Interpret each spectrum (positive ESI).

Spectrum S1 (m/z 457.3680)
vs [>50%]: 439.3565 [C30H47O2+] 457.3655 [C30H49O3+ precursor]. m [5-20%]: 137.1290 301.2197 411.3632 [C29H47O+] 421.3462 [C30H45O+] 440.3581 441.3651 455.3744. w [<5%]: 95.0826 123.1142 213.1646 221.1508 [C14H21O2+] 235.1665 243.2156 303.2289 329.2502 343.2556 393.3494 [C29H45+] 412.3619.
C30H49O3+; most likely C30H48O3 as [M+H]+. No structure assigned. A better scan would help confirm this. (p = 0.76). Elutes at 5.8 min.
Chance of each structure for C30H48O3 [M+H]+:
  Polpunonic acid, CC1C(=O)CCC2C1(C)CCC1C2(C)CCC2(C)C3CC(C)(C(=O)O)CCC3(C)CCC12C, p=0.13
  something else, p=0.87

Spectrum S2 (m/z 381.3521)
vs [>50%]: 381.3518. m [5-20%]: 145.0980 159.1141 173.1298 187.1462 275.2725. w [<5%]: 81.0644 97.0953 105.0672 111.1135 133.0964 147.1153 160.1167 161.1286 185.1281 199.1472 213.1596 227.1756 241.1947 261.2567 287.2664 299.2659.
Ion formula probably C28H45+. A better scan would help confirm this. Elutes at 5.8 min.

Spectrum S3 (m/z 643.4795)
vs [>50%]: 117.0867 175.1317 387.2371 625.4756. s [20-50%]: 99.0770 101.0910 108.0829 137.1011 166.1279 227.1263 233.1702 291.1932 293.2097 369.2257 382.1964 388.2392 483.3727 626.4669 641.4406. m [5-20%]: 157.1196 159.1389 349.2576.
Ion formula C36H67O9+; adduct and structure open. A better scan would help confirm this. Elutes at 5.8 min.

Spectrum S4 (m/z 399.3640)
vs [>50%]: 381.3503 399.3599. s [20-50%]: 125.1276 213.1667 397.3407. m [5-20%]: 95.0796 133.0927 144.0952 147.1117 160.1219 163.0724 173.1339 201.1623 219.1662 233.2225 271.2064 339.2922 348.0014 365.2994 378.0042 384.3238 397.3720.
Ion formula probably C28H47O+. Elutes at 5.8 min.

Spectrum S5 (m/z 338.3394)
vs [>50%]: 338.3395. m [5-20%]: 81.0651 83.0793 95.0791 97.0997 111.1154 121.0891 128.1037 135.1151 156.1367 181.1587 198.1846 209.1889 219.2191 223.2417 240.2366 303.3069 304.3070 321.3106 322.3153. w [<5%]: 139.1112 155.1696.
Probably FA 22:1 amide, C22H43NO, as [M+H]+. Elutes at 6.0 min.

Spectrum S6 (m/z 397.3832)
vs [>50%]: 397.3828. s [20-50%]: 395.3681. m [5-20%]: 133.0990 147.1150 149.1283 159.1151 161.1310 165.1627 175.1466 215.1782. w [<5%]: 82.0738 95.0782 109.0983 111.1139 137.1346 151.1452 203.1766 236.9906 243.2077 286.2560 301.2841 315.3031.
Ion formula probably C29H49+. Elutes at 6.0 min.

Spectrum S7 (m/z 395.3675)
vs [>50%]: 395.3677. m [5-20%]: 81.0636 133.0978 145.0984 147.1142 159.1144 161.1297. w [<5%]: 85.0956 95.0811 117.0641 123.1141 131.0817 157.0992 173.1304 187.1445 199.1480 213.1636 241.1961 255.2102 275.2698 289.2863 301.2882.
Ion formula probably C29H47+. A better scan would help confirm this. Elutes at 6.0 min.

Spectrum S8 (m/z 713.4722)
vs [>50%]: 713.4749 [C37H71NaO9P+ precursor]. m [5-20%]: 115.0717 117.0877 157.1214 [C9H17O2+] 159.1362 [C9H19O2+] 175.1284 186.1252 207.1447 244.1644 272.1765 710.4543 710.9845 711.5107. w [<5%]: 81.0247 125.0930 [C6H14NaO+] 210.1176 233.1726 [C12H25O4+] 273.1849 [C18H25O2+] 371.2445 709.5302 710.5389 711.6103.
Ion formula probably C37H71NaO9P+. This ion alone may not settle the call. (p = 0.63). Elutes at 6.0 min.

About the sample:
Sample origin: Homo sapiens
Instrument: maXis
Run details: material: skin; clinical group: healthy
Project: DrugMetabolism
Keywords: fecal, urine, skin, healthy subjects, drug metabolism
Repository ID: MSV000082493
